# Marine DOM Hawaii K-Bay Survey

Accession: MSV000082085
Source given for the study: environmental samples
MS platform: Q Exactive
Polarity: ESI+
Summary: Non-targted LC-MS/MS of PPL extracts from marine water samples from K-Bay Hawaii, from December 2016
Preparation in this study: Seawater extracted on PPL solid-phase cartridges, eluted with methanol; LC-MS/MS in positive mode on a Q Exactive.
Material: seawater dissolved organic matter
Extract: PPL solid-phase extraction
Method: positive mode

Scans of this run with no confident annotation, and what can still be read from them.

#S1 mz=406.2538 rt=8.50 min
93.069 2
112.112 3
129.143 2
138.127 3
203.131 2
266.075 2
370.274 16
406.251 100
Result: Ion formula probably C24H37ClNO2+. A better scan would help confirm this.
Ranked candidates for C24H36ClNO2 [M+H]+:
CCCCCCc1ccc(N2CCC(Cl)C2CC=CCCCC(=O)OC)cc1, p=0.25
not listed, p=0.75
Peaks:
406.251 precursor
370.274 C24H36NO2+ (loss of HCl)
138.127 C9H16N+
112.112 C7H14N+
93.069 C7H9+

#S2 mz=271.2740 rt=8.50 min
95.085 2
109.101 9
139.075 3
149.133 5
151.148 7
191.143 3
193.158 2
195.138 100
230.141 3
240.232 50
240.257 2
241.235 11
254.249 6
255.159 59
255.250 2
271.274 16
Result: Composition C16H35N2O+; not identified further. Some main peaks are unassigned, so the spectrum may be mixed.

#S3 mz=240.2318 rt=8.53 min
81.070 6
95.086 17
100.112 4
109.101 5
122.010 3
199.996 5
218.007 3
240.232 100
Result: Likely formula C15H29NO ([M+H]+, ion C15H30NO+).
Peaks:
240.232 precursor
109.101 C8H13+
100.112 C6H14N+
95.086 C7H11+
81.070 C6H9+

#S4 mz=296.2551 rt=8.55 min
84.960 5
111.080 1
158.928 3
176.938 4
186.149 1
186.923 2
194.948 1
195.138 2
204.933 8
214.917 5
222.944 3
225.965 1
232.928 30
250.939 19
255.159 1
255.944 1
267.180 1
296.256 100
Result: Reads as inorganic or metal-containing ion.

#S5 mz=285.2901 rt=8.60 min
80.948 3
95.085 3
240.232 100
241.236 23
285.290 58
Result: [M+H]+ of C17H36N2O; probably N-[3-(Dimethylamino)propyl]dodecanamide, CCCCCCCCCCCC(=O)NCCCN(C)C or a near isomer. Likely class: Fatty Acyls.
Ranked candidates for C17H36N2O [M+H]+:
N-[3-(Dimethylamino)propyl]dodecanamide, CCCCCCCCCCCC(=O)NCCCN(C)C, p=0.90
not listed, p=0.10
Peaks:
285.290 precursor
240.232 C15H30NO+ (loss of C2H7N)

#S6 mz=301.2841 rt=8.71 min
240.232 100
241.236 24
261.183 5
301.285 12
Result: Tentatively lauramidopropyl dimethylamine oxide, CCCCCCCCCCCC(=O)NCCC[N+](C)(C)[O-] or a related isomer (C17H36N2O2, [M+H]+). Likely class: Fatty Acyls.
Ranked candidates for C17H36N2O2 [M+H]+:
lauramidopropyl dimethylamine oxide, CCCCCCCCCCCC(=O)NCCC[N+](C)(C)[O-], p=0.61
not listed, p=0.39
Peaks:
301.285 precursor
240.232 C15H30NO+ (loss of C2H7NO)

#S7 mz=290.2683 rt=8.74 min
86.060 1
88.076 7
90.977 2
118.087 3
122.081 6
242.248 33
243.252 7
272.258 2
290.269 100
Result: Likely formula C16H35NO3 ([M+H]+, ion C16H36NO3+). Likely class: Organonitrogen compounds.
Ranked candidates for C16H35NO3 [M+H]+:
N,N-bis(2-hydroxyethyl)dodecan-1-amine oxide, CCCCCCCCCCCC[N+]([O-])(CCO)CCO, p=0.46
not listed, p=0.54
Peaks:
290.269 precursor
272.258 C16H34NO2+ (loss of H2O)
242.248 C15H32NO+ (loss of CH4O2)
122.081 C4H12NO3+
118.087 C5H12NO2+
88.076 C4H10NO+

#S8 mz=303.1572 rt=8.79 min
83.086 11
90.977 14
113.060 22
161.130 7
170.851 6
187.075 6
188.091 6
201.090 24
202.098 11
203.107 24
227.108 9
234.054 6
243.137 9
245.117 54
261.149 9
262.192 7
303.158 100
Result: Losses from the precursor: C2H4O2 to 243.137. Ranked ion formulas (unconfirmed): C18H23O4+ (score 0.38, explains 71%).
